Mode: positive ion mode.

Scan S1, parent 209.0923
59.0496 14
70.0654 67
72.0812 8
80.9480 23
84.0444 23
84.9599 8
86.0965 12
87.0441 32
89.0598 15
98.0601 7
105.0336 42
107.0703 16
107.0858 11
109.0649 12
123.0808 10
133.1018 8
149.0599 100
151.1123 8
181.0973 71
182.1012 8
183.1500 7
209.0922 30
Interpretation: Tentative composition C10H13N2O3+. It comes off at 46 s.
Assigned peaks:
209.0922 = C10H13N2O3+ precursor
181.0973 = C9H13N2O2+ (loss of CO)
149.0599 = C9H9O2+ (loss of CH4N2O)
109.0649 = C7H9O+
107.0858 = C8H11+
105.0336 = C7H5O+
98.0601 = C5H8NO+
89.0598 = C4H9O2+
87.0441 = C4H7O2+
84.0444 = C4H6NO+
72.0812 = C4H10N+
70.0654 = C4H8N+
59.0496 = C3H7O+

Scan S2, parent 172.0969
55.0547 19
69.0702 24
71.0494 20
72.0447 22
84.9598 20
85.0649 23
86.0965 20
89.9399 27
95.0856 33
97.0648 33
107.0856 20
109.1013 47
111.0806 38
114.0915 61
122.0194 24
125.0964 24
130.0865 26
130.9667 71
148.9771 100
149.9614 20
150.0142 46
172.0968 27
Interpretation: Tentative composition C8H14NO3+. It comes off at 50 s.

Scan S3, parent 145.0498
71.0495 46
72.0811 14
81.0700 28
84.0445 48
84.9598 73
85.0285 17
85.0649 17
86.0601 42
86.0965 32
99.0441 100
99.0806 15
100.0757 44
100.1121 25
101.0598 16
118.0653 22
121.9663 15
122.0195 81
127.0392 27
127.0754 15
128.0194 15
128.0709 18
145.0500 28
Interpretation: Neutral losses: H2O to 127.0392, CH2O2 to 99.0441, C2H4O2 to 85.0285, C2H2O3 to 71.0495. Small ions: 127.0392 C6H7O3+, 101.0598 C5H9O2+, 99.0441 C5H7O2+, 85.0649 C5H9O+, 85.0285 C4H5O2+, 84.0445 C4H6NO+, 71.0495 C4H7O+. Possible markers: 84.0445 (glutamate or glutamine fragment). It comes off at 51 s.

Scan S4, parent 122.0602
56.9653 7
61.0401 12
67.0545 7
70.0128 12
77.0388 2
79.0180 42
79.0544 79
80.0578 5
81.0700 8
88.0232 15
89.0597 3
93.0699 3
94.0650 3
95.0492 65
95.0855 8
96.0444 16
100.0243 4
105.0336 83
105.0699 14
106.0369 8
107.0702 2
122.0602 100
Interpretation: [M+H]+ of C7H7NO, probably Benzamide, NC(=O)c1ccccc1. Likely class: Benzene and substituted derivatives. It comes off at 51 s.
Assigned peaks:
122.0602 = C7H8NO+ precursor
105.0336 = C7H5O+ benzoyl
96.0444 = C5H6NO+ (loss of C2H2)
95.0492 = C6H7O+ (loss of HCN)
79.0544 = C6H7+ (loss of HNCO)
79.0180 = C5H3O+ (loss of C2H5N)
67.0545 = C5H7+ (loss of C2HNO)
Candidates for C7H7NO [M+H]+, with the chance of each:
Benzamide, NC(=O)c1ccccc1, p=0.76
something else, p=0.24

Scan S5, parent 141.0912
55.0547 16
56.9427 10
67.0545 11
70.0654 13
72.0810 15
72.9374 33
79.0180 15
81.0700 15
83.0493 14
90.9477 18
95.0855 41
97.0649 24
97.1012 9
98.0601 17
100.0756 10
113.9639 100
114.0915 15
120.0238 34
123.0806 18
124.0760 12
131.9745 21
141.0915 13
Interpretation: Neutral losses: CH2O2 to 95.0855, C2H4O2 to 81.0700. Small ions: 100.0756 C5H10NO+, 98.0601 C5H8NO+, 97.1012 C7H13+, 97.0649 C6H9O+, 95.0855 C7H11+, 83.0493 C5H7O+, 81.0700 C6H9+, 72.0810 C4H10N+, 70.0654 C4H8N+, 67.0545 C5H7+, 55.0547 C4H7+. It comes off at 51 s.

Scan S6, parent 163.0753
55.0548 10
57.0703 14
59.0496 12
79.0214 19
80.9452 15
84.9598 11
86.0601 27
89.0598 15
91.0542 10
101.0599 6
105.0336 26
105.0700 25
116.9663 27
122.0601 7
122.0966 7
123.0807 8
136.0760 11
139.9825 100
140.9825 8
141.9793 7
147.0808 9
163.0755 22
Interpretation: Tentative composition C10H11O2+. Much of the strong signal is not assigned to this ion. It comes off at 53 s.

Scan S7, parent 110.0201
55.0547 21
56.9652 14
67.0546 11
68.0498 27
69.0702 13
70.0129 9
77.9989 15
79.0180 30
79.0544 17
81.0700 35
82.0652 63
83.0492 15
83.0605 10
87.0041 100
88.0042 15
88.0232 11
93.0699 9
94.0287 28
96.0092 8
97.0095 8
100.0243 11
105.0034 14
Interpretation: Likely magnesium adduct ion: MgC2H4N3O+. A better scan would help confirm this. It comes off at 56 s.

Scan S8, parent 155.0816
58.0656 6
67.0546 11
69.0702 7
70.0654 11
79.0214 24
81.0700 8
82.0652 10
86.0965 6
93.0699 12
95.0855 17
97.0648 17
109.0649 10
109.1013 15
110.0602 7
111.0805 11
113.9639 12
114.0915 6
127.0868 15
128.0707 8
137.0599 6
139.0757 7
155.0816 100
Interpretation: Likely formula C7H10N2O2 ([M+H]+, ion C7H11N2O2+). It comes off at 57 s.

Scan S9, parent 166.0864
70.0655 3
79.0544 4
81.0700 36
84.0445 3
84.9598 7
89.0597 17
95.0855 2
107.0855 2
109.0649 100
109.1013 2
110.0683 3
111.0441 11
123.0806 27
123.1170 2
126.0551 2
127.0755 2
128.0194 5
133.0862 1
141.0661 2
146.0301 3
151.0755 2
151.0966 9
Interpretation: Tentative composition C9H12NO2+. It comes off at 57 s.
Assigned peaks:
111.0441 = C6H7O2+ (loss of C3H5N)
109.0649 = C7H9O+ (loss of C2H3NO)
81.0700 = C6H9+ (loss of C3H3NO2)

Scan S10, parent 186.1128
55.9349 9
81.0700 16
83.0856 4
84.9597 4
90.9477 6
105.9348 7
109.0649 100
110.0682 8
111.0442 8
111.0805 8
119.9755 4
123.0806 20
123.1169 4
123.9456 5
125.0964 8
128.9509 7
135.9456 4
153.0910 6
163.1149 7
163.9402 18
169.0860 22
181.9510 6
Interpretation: Tentative composition C9H16NO3+. It comes off at 59 s.
Assigned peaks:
169.0860 = C9H13O3+ (loss of NH3)
125.0964 = C8H13O+ (loss of CH3NO2)
111.0805 = C7H11O+ (loss of C2H5NO2)
111.0442 = C6H7O2+ (loss of C3H9NO)
109.0649 = C7H9O+ (loss of C2H7NO2)
81.0700 = C6H9+

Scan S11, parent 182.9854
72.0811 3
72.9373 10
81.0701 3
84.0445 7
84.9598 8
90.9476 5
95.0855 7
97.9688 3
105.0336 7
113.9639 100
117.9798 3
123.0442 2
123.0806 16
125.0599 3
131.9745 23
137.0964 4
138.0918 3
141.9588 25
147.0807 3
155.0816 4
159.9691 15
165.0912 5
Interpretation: Reads as inorganic or metal-containing ion. It comes off at 60 s.

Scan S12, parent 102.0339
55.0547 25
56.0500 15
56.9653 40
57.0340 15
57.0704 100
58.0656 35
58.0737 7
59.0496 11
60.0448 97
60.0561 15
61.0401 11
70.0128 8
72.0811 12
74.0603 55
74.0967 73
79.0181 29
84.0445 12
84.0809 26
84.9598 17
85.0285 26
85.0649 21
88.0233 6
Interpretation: Unknown. It comes off at 61 s.

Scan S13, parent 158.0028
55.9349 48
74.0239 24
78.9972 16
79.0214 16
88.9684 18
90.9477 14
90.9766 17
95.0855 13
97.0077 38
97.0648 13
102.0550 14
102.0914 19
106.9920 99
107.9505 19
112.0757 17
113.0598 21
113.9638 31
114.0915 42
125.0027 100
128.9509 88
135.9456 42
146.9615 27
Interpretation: Likely iron adduct ion: FeC5H10O2+. A better scan would help confirm this. It comes off at 61 s.

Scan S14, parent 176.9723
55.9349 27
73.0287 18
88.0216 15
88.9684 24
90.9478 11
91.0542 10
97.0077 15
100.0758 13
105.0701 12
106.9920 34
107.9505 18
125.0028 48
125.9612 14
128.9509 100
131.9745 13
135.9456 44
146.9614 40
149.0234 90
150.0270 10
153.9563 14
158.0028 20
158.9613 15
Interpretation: Reads as inorganic or metal-containing ion. It comes off at 62 s.

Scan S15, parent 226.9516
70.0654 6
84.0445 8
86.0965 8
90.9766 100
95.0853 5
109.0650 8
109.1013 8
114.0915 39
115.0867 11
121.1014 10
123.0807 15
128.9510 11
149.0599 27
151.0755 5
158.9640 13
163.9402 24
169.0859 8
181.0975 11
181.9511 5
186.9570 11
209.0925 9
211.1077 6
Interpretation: Reads as inorganic or metal-containing ion. A better scan would help confirm this. It comes off at 63 s.

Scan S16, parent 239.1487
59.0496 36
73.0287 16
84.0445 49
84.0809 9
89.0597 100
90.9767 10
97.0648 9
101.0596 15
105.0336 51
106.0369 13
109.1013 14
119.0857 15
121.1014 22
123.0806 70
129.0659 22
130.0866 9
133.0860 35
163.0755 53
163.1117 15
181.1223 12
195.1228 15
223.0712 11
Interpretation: Likely formula C10H22O6 ([M+H]+, ion C10H23O6+). It comes off at 64 s.
Assigned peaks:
195.1228 = C8H19O5+ (loss of C2H4O)
133.0860 = C6H13O3+
121.1014 = C9H13+
119.0857 = C9H11+
109.1013 = C8H13+
105.0336 = C7H5O+
101.0596 = C5H9O2+
97.0648 = C6H9O+
89.0597 = C4H9O2+
73.0287 = C3H5O2+
59.0496 = C3H7O+
Candidates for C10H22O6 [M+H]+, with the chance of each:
pentaethylene glycol, OCCOCCOCCOCCOCCO, p=0.31
something else, p=0.69

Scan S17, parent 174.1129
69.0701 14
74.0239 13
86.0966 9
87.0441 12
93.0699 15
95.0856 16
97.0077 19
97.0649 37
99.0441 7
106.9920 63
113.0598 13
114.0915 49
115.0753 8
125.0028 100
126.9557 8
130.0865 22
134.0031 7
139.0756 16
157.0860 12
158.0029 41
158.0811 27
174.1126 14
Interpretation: Tentative composition C8H16NO3+. It comes off at 64 s.
Assigned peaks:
174.1126 = C8H16NO3+ precursor
158.0811 = C7H12NO3+ (loss of CH4)
157.0860 = C8H13O3+ (loss of NH3)
139.0756 = C8H11O2+ (loss of H2O + NH3)
130.0865 = C6H12NO2+ (loss of C2H4O)
115.0753 = C6H11O2+ (loss of C2H5NO)
114.0915 = C6H12NO+ (loss of C2H4O2)
113.0598 = C6H9O2+ (loss of C2H7NO)
99.0441 = C5H7O2+ (loss of C3H9NO)
97.0649 = C6H9O+ (loss of C2H7NO2)
95.0856 = C7H11+ (loss of CH5NO3)
93.0699 = C7H9+ (loss of CH7NO3)
87.0441 = C4H7O2+ (loss of C4H9NO)
86.0966 = C5H12N+ (loss of C3H4O3)
74.0239 = C2H4NO2+
69.0701 = C5H9+

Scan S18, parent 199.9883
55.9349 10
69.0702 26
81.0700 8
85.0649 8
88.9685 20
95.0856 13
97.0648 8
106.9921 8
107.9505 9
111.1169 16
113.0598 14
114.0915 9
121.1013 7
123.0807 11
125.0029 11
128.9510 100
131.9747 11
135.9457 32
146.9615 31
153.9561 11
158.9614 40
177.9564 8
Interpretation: Reads as inorganic or metal-containing ion. It comes off at 65 s.

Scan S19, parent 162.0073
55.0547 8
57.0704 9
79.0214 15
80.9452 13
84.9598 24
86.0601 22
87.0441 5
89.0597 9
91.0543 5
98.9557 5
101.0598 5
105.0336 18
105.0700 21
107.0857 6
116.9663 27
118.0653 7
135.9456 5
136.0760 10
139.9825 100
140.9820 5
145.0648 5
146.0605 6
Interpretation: Reads as inorganic or metal-containing ion. A better scan would help confirm this. It comes off at 67 s.

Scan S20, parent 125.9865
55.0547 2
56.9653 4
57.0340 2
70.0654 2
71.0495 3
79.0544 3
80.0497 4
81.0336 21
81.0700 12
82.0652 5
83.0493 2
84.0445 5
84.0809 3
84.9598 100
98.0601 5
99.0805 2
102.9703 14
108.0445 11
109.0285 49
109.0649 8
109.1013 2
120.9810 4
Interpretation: Reads as inorganic or metal-containing ion. It comes off at 70 s.

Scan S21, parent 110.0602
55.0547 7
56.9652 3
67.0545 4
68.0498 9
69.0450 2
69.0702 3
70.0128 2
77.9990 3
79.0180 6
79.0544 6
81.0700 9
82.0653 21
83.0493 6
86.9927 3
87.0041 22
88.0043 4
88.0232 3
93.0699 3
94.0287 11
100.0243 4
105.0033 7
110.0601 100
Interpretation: Likely formula C6H7NO ([M+H]+, ion C6H8NO+). It comes off at 71 s.

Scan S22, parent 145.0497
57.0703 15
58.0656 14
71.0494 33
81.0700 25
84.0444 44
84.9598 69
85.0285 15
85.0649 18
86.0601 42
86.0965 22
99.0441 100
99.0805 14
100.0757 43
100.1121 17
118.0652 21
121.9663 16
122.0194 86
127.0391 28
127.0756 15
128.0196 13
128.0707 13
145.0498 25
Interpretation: Neutral losses: H2O to 127.0391, CH2O2 to 99.0441, C2H4O2 to 85.0285, C2H2O3 to 71.0494. Small ions: 127.0391 C6H7O3+, 99.0441 C5H7O2+, 85.0649 C5H9O+, 85.0285 C4H5O2+, 84.0444 C4H6NO+, 71.0494 C4H7O+, 57.0703 C4H9+. Possible markers: 84.0444 (glutamate or glutamine fragment). It comes off at 72 s.

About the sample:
Run details: a blank or control run
Repository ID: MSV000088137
